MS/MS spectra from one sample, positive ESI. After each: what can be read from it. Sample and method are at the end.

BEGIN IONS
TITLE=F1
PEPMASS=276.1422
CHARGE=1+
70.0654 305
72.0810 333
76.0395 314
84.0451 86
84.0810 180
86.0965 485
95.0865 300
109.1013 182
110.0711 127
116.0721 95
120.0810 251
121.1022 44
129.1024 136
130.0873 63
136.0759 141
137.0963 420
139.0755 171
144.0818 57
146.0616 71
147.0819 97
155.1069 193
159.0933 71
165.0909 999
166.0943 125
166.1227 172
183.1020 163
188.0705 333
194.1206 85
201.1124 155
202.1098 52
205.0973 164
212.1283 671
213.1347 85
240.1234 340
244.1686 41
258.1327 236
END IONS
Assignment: Likely formula C12H21NO6 ([M+H]+, ion C12H22NO6+). Likely class: Carboxylic acids and derivatives. Estimated probability 0.88. It comes off at 106 s.
Annotated peaks: 258.1327: C12H20NO5+ | 240.1234: C12H18NO4+ | 212.1283: C11H18NO3+ | 201.1124: C10H17O4+ | 188.0705: C11H10NO2+ | 183.1020: C10H15O3+ | 166.1227: C10H16NO+ | 165.0909: C10H13O2+ | 155.1069: C9H15O2+ | 139.0755: C8H11O2+ | 137.0963: C9H13O+ | 136.0759: C8H10NO+ | 120.0810: C8H10N+ | 109.1013: C8H13+ | 95.0865: C7H11+ | 86.0965: C5H12N+ | 84.0810: C5H10N+ | 84.0451: C4H6NO+ | 76.0395: C2H6NO2+ | 72.0810: C4H10N+ | 70.0654: C4H8N+

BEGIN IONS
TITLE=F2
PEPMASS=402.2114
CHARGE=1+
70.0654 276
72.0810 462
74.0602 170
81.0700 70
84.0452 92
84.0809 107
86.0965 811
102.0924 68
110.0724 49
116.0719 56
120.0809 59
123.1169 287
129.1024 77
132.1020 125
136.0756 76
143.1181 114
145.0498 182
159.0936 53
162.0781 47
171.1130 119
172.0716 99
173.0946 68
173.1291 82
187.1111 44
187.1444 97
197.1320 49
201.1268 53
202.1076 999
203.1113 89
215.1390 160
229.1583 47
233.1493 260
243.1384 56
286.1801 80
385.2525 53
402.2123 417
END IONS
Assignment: Likely formula C19H31NO8 ([M+H]+, ion C19H32NO8+). Likely class: Carboxylic acids and derivatives. This scan alone may not settle the call. Estimated probability 0.89. It comes off at 108 s.
Annotated peaks: 402.2123: C19H32NO8+ (precursor) | 286.1801: C18H24NO2+ | 243.1384: C16H19O2+ | 229.1583: C16H21O+ | 202.1076: C9H16NO4+ | 201.1268: C14H17O+ | 197.1320: C15H17+ | 187.1111: C13H15O+ | 145.0498: C6H9O4+ | 136.0756: C8H10NO+ | 132.1020: C6H14NO2+ | 123.1169: C9H15+ | 120.0809: C8H10N+ | 86.0965: C5H12N+ | 84.0809: C5H10N+ | 84.0452: C4H6NO+ | 81.0700: C6H9+ | 74.0602: C3H8NO+ | 72.0810: C4H10N+ | 70.0654: C4H8N+
Candidates for C19H31NO8 [M+H]+, with the chance of each: CC1(C)CC(OC(=O)CCC(=O)O)CC(C)(C)N1CCOC(=O)CCC(=O)O (in silico): 0.18 | something else: 0.82

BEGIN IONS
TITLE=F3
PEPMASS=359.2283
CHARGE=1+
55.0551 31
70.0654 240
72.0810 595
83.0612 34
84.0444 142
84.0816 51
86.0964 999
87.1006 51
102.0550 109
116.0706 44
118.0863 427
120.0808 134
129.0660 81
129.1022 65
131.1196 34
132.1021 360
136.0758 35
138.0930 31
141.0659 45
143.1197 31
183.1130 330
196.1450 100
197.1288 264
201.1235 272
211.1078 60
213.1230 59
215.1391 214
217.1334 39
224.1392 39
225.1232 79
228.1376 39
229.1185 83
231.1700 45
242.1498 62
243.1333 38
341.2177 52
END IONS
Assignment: [M+H]+ of C16H30N4O5; a weak lead is Gln-Val-Leu, CC(C)CC(NC(=O)C(NC(=O)C(N)CCC(N)=O)C(C)C)C(=O)O or something close to it. Estimated probability 0.51. It comes off at 109 s.
Annotated peaks: 341.2177: C16H29N4O4+ | 242.1498: C11H20N3O3+ | 231.1700: C11H23N2O3+ | 229.1185: C10H17N2O4+ | 225.1232: C11H17N2O3+ | 215.1391: C10H19N2O3+ | 213.1230: C10H17N2O3+ | 211.1078: C10H15N2O3+ | 201.1235: C9H17N2O3+ | 197.1288: C10H17N2O2+ | 196.1450: C10H18N3O+ | 183.1130: C9H15N2O2+ | 141.0659: C6H9N2O2+ | 132.1021: C6H14NO2+ | 129.1022: C6H13N2O+ | 129.0660: C5H9N2O2+ | 120.0808: C8H10N+ | 118.0863: C5H12NO2+ | 116.0706: C5H10NO2+ | 102.0550: C4H8NO2+ | 86.0964: C5H12N+ | 84.0816: C5H10N+ | 84.0444: C4H6NO+ | 72.0810: C4H10N+ | 70.0654: C4H8N+
Candidates for C16H30N4O5 [M+H]+, with the chance of each: Gln-Val-Leu, CC(C)CC(NC(=O)C(NC(=O)C(N)CCC(N)=O)C(C)C)C(=O)O: 0.33 | Gln-Val-Ile, CCC(C)C(NC(=O)C(NC(=O)C(N)CCC(N)=O)C(C)C)C(=O)O: 0.12 | something else: 0.55

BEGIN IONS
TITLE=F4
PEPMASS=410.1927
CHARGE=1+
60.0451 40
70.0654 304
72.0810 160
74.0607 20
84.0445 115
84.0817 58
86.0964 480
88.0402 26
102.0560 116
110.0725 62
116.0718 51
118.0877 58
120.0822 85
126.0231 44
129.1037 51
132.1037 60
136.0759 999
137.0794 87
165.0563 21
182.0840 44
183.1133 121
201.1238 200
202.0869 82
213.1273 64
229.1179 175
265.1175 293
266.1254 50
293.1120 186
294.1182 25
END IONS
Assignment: [M+H]+ of C19H27N3O7; a weak lead is Glu-Tyr-Val, CC(C)C(NC(=O)C(Cc1ccc(O)cc1)NC(=O)C(N)CCC(=O)O)C(=O)O or something close to it. Estimated probability 0.52. It comes off at 109 s.
Annotated peaks: 293.1120: C14H17N2O5+ | 265.1175: C13H17N2O4+ | 229.1179: C10H17N2O4+ | 213.1273: C15H17O+ | 202.0869: C12H12NO2+ | 201.1238: C9H17N2O3+ | 183.1133: C9H15N2O2+ | 136.0759: C8H10NO+ | 102.0560: C4H8NO2+ | 86.0964: C5H12N+ | 84.0817: C5H10N+ | 84.0445: C4H6NO+ | 72.0810: C4H10N+ | 70.0654: C4H8N+
Candidates for C19H27N3O7 [M+H]+, with the chance of each: Tyr-Glu-Val, CC(C)C(NC(=O)C(CCC(=O)O)NC(=O)C(N)Cc1ccc(O)cc1)C(=O)O: 0.14 | Glu-Tyr-Val, CC(C)C(NC(=O)C(Cc1ccc(O)cc1)NC(=O)C(N)CCC(=O)O)C(=O)O: 0.05 | something else: 0.81

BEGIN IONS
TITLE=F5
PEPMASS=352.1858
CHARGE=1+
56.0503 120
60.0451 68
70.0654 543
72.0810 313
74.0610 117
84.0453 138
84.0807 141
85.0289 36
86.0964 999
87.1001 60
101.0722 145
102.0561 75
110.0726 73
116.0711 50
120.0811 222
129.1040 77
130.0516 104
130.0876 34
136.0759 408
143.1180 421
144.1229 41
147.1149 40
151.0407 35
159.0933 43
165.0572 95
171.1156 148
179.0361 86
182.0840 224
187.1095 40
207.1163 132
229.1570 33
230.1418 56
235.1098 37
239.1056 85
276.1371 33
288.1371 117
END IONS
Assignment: [M+H]+ of C17H25N3O5; a weak lead is Gly-Ile-Tyr, CCC(C)C(NC(=O)CN)C(=O)NC(Cc1ccc(O)cc1)C(=O)O or something close to it. Estimated probability 0.51. It comes off at 109 s.
Annotated peaks: 207.1163: C16H15+ | 182.0840: C12H10N2+• | 143.1180: C7H15N2O+ | 136.0759: C8H10NO+ | 130.0516: C8H6N2+• | 120.0811: C8H10N+ | 116.0711: C5H10NO2+ | 86.0964: C5H12N+ | 84.0807: C5H10N+ | 84.0453: C4H6NO+ | 74.0610: C3H8NO+ | 72.0810: C4H10N+ | 70.0654: C4H8N+ | 60.0451: C2H6NO+ | 56.0503: C3H6N+
Candidates for C17H25N3O5 [M+H]+, with the chance of each: Gly-Leu-Tyr, CC(C)CC(NC(=O)CN)C(=O)NC(Cc1ccc(O)cc1)C(=O)O: 0.07 | Gly-Ile-Tyr, CCC(C)C(NC(=O)CN)C(=O)NC(Cc1ccc(O)cc1)C(=O)O: 0.06 | Ile-Gly-Tyr, CCC(C)C(N)C(=O)NCC(=O)NC(Cc1ccc(O)cc1)C(=O)O: 0.06 | Leu-Gly-Tyr, CC(C)CC(N)C(=O)NCC(=O)NC(Cc1ccc(O)cc1)C(=O)O: 0.05 | something else: 0.76

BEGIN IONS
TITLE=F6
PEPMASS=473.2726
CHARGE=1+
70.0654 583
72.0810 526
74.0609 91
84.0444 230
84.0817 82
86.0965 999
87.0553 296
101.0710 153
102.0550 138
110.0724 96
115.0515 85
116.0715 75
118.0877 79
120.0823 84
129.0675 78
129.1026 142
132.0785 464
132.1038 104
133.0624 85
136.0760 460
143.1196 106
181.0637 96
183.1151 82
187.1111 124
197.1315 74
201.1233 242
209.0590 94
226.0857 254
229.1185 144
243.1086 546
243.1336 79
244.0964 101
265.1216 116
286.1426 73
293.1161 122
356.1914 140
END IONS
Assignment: Ion formula probably C20H37N6O7+. This scan alone may not settle the call. Estimated probability 0.73. It comes off at 110 s.
Annotated peaks: 356.1914: C15H26N5O5+ | 286.1426: C17H20NO3+ | 244.0964: C14H14NO3+ | 243.1336: C11H19N2O4+ | 243.1086: C9H15N4O4+ | 226.0857: C14H12NO2+ | 209.0590: C14H9O2+ | 201.1233: C9H17N2O3+ | 197.1315: C15H17+ | 187.1111: C13H15O+ | 136.0760: C8H10NO+ | 129.1026: C6H13N2O+ | 116.0715: C5H10NO2+ | 102.0550: C4H8NO2+ | 101.0710: C4H9N2O+ | 87.0553: C3H7N2O+ | 86.0965: C5H12N+ | 84.0817: C5H10N+ | 84.0444: C4H6NO+ | 74.0609: C3H8NO+ | 72.0810: C4H10N+ | 70.0654: C4H8N+

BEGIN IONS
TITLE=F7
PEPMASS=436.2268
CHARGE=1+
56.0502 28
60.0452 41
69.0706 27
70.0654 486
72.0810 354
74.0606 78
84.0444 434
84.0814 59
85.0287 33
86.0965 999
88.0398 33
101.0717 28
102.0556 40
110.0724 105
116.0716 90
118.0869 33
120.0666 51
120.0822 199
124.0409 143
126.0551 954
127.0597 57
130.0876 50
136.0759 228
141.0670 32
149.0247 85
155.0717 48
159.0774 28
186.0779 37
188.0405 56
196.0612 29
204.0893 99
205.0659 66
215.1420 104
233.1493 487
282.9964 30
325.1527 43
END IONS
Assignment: Mass differences fit C8H13NO5 to 233.1493. Low-mass fragments fit 136.0759 C8H10NO+, 126.0551 C6H8NO2+, 86.0965 C5H12N+, 84.0814 C5H10N+, 84.0444 C4H6NO+, 74.0606 C3H8NO+, 72.0810 C4H10N+, 70.0654 C4H8N+. Commonly read as 136.0759 (tyrosine immonium), 86.0965 (leucine or isoleucine immonium), 84.0444 (glutamate or glutamine fragment), though other structures fit. No confident formula. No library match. It comes off at 110 s.

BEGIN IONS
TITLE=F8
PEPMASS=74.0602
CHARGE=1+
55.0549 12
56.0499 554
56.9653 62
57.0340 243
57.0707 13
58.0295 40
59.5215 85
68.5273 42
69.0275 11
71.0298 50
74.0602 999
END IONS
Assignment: Ion formula C3H8NO+; adduct and structure open. Possibly formed in the source. Estimated probability 1.00. It comes off at 111 s.
Annotated peaks: 74.0602: C3H8NO+ (precursor) | 58.0295: C2H4NO+ | 57.0340: C3H5O+ | 56.0499: C3H6N+

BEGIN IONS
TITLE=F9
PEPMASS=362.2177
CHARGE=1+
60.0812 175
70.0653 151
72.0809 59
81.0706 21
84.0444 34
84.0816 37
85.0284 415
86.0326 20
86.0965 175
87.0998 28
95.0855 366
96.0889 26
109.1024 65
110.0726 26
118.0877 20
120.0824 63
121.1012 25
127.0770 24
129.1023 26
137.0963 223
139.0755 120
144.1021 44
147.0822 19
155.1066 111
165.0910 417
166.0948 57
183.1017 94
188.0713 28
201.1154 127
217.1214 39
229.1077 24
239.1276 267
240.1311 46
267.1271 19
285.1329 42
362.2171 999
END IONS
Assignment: Likely the lipid CAR 10:1;O3 (C17H31NO7, [M+H]+). Estimated probability 0.88. It comes off at 112 s.
Annotated peaks: 362.2171: C17H32NO7+ (precursor) | 285.1329: C14H21O6+ | 229.1077: C11H17O5+ | 217.1214: C14H17O2+ | 188.0713: C11H10NO2+ | 183.1017: C10H15O3+ | 165.0910: C10H13O2+ | 155.1066: C9H15O2+ | 144.1021: C7H14NO2+ | 139.0755: C8H11O2+ | 137.0963: C9H13O+ | 121.1012: C9H13+ | 95.0855: C7H11+ | 86.0965: C5H12N+ | 85.0284: C4H5O2+ | 84.0816: C5H10N+ | 84.0444: C4H6NO+ | 81.0706: C6H9+ | 72.0809: C4H10N+ | 70.0653: C4H8N+ | 60.0812: C3H10N+

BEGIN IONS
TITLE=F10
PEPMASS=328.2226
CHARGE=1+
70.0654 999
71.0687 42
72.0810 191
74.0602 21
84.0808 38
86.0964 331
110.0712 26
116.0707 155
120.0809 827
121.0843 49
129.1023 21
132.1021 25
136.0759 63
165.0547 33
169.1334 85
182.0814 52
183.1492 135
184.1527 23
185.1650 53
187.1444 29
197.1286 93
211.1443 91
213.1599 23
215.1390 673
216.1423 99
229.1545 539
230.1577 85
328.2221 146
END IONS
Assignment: Likely formula C16H29N3O4 ([M+H]+, ion C16H30N3O4+). Likely class: Carboxylic acids and derivatives. Estimated probability 1.00. It comes off at 112 s.
Annotated peaks: 328.2221: C16H30N3O4+ (precursor) | 229.1545: C11H21N2O3+ | 215.1390: C10H19N2O3+ | 211.1443: C11H19N2O2+ | 197.1286: C10H17N2O2+ | 185.1650: C10H21N2O+ | 183.1492: C10H19N2O+ | 182.0814: C9H12NO3+ | 169.1334: C9H17N2O+ | 136.0759: C8H10NO+ | 120.0809: C8H10N+ | 116.0707: C5H10NO2+ | 86.0964: C5H12N+ | 72.0810: C4H10N+ | 70.0654: C4H8N+
Candidates for C16H29N3O4 [M+H]+, with the chance of each: Ile-Val-Pro, CCC(C)C(N)C(=O)NC(C(=O)N1CCCC1C(=O)O)C(C)C: 0.09 | Ile-Pro-Val, CCC(C)C(N)C(=O)N1CCCC1C(=O)NC(C(=O)O)C(C)C: 0.07 | Val-Ile-Pro, CCC(C)C(NC(=O)C(N)C(C)C)C(=O)N1CCCC1C(=O)O: 0.03 | something else: 0.81

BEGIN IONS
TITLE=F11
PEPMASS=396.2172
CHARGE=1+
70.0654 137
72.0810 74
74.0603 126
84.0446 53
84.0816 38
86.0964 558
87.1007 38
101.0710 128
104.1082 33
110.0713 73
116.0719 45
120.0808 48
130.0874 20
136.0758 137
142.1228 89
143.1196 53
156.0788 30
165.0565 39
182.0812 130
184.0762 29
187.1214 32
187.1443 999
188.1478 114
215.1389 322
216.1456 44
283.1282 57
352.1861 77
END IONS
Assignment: Low-mass fragments fit 142.1228 C8H16NO+, 101.0710 C4H9N2O+, 86.0964 C5H12N+, 84.0446 C4H6NO+, 74.0603 C3H8NO+, 72.0810 C4H10N+, 70.0654 C4H8N+. No confident formula. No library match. It comes off at 114 s.

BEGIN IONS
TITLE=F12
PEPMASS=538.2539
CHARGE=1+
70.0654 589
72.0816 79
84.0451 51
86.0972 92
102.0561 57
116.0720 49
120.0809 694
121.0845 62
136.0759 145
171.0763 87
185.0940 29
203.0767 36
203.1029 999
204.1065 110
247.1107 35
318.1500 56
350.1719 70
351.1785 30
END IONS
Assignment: Likely formula C24H35N5O9 ([M+H]+, ion C24H36N5O9+). Likely class: Polypeptides. Estimated probability 0.80. It comes off at 114 s.
Annotated peaks: 350.1719: C17H24N3O5+ | 203.1029: C8H15N2O4+ | 171.0763: C7H11N2O3+ | 136.0759: C8H10NO+ | 120.0809: C8H10N+ | 86.0972: C5H12N+ | 84.0451: C4H6NO+ | 72.0816: C4H10N+ | 70.0654: C4H8N+
Candidates for C24H35N5O9 [M+H]+, with the chance of each: CC(O)C(NC(=O)C(N)CO)C(=O)NC(Cc1ccccc1)C(=O)N1CCCC1C(=O)NC(CO)C(=O)O (in silico): 0.11 | something else: 0.89

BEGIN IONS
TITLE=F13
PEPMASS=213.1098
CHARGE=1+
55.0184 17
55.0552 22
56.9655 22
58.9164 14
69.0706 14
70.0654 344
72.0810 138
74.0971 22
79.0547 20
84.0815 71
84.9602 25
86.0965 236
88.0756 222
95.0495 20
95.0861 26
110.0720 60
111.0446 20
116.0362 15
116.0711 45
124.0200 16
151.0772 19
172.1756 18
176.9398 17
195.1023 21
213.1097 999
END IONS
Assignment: Low-mass fragments fit 88.0756 C4H10NO+, 72.0810 C4H10N+, 70.0654 C4H8N+. Commonly read as 70.0654 (proline immonium), though other structures fit. No confident formula. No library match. It comes off at 114 s.

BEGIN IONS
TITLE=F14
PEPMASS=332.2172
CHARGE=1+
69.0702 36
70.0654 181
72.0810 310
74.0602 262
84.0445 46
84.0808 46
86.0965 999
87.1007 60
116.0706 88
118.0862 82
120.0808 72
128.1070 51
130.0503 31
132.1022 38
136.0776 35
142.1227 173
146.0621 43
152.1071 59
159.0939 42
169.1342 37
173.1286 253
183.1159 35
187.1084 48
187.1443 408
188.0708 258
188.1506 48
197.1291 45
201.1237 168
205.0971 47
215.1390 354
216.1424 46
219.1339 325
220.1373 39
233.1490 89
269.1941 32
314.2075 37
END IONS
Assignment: [M+H]+ of C15H29N3O5; a weak lead is Ile-Thr-Val, CCC(C)C(N)C(=O)NC(C(=O)NC(C(=O)O)C(C)C)C(C)O or something close to it. Likely class: Polypeptides. Estimated probability 0.52. It comes off at 117 s.
Annotated peaks: 233.1490: C10H21N2O4+ | 219.1339: C9H19N2O4+ | 215.1390: C10H19N2O3+ | 201.1237: C9H17N2O3+ | 197.1291: C10H17N2O2+ | 187.1443: C9H19N2O2+ | 187.1084: C8H15N2O3+ | 173.1286: C8H17N2O2+ | 152.1071: C9H14NO+ | 142.1227: C8H16NO+ | 128.1070: C7H14NO+ | 120.0808: C8H10N+ | 118.0862: C5H12NO2+ | 116.0706: C5H10NO2+ | 86.0965: C5H12N+ | 84.0808: C5H10N+ | 84.0445: C4H6NO+ | 74.0602: C3H8NO+ | 72.0810: C4H10N+ | 70.0654: C4H8N+
Candidates for C15H29N3O5 [M+H]+, with the chance of each: Ile-Thr-Val, CCC(C)C(N)C(=O)NC(C(=O)NC(C(=O)O)C(C)C)C(C)O: 0.41 | Leu-Thr-Val, CC(C)CC(N)C(=O)NC(C(=O)NC(C(=O)O)C(C)C)C(C)O: 0.07 | something else: 0.52

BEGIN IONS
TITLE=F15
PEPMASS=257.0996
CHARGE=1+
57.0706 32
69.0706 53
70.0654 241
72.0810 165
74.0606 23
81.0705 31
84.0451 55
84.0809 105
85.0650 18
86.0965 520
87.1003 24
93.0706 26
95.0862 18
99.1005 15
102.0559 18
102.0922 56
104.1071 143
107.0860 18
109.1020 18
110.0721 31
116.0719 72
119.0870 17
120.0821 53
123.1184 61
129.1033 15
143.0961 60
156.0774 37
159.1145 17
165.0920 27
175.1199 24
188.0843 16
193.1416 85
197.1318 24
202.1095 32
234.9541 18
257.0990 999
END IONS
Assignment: Low-mass fragments fit 104.1071 C5H14NO+, 93.0706 C7H9+, 86.0965 C5H12N+, 84.0809 C5H10N+, 84.0451 C4H6NO+, 81.0705 C6H9+, 72.0810 C4H10N+, 70.0654 C4H8N+, 69.0706 C5H9+, 57.0706 C4H9+. Commonly read as 104.1071 (choline), 86.0965 (leucine or isoleucine immonium), 84.0809 (lysine or pipecolate immonium), though other structures fit. No confident formula. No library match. It comes off at 117 s.

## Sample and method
Sample origin: Mus musculus
Acquired on: Q-Exactive
Preparation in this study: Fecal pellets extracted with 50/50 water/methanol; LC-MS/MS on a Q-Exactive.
Sample: medium: high-fat diet; treatment: room air control; time: collection 13; material: feces; genotype: LDLR knockout; dose: 8 weeks; cage: 4; extract: 50/50 water/methanol; setting: On counter; latitude and longitude as deposited: 32.84 N, 117.26 W
Project: Mouse Fecal Metabolites
